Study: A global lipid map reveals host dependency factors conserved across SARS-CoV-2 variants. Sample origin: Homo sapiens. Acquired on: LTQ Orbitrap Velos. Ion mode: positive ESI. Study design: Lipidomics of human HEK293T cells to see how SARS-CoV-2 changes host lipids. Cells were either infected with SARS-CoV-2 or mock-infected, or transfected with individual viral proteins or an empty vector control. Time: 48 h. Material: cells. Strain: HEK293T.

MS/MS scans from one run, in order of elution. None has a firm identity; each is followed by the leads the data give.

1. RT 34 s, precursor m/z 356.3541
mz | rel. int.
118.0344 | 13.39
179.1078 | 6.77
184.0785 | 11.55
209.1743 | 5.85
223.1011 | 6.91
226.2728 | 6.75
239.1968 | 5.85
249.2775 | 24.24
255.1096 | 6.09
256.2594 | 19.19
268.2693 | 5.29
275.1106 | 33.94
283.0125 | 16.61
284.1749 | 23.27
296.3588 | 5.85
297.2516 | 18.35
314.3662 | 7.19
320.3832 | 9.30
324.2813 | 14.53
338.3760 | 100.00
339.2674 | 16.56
Tentative composition C22H46NO2+. Some main peaks are unassigned, so the spectrum may be mixed.

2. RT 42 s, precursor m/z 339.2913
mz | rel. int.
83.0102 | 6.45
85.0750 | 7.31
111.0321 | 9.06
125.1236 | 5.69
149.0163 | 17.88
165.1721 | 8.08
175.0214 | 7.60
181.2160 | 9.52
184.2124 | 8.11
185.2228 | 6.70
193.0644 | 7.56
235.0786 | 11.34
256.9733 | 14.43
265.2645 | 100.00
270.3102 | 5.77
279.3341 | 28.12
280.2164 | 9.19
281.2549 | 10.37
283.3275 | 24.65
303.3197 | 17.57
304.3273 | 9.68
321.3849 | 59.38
Composition C21H39O3+; not identified further. A better scan would help confirm this. Some main peaks are unassigned, so the spectrum may be mixed.

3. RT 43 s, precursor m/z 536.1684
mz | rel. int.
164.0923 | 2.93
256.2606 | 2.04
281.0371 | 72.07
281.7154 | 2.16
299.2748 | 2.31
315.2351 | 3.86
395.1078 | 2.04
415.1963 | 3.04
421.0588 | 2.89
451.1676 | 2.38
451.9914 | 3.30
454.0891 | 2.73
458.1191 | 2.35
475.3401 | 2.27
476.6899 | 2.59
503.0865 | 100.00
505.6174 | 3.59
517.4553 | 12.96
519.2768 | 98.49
Reads as siloxane background ion. A better scan would help confirm this.
